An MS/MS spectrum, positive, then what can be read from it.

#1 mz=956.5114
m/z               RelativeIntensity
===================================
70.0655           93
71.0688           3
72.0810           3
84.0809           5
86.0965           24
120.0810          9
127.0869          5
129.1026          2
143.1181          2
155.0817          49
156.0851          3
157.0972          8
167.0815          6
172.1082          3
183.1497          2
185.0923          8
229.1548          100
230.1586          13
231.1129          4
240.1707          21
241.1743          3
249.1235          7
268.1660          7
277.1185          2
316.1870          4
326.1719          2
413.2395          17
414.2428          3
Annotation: Small ions: 167.0815 C8H11N2O2+, 157.0972 C7H13N2O2+, 155.0817 C7H11N2O2+, 127.0869 C6H11N2O+, 120.0810 C8H10N+, 86.0965 C5H12N+, 84.0809 C5H10N+, 70.0655 C4H8N+. Commonly read as 86.0965 (leucine or isoleucine immonium), 70.0655 (proline immonium), though other structures fit. Retention time: 3.3 min.

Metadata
Organism: Homo sapiens
MS platform: Q Exactive
Preparation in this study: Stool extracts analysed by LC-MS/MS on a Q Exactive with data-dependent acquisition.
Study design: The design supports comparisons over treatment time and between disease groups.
Material: feces
Clinical group: Crohn's disease
Time: week 1
Title: Untargeted Metabolomics Samples UCSD
Keywords: untargeted metabolomics, LCMS
Accession: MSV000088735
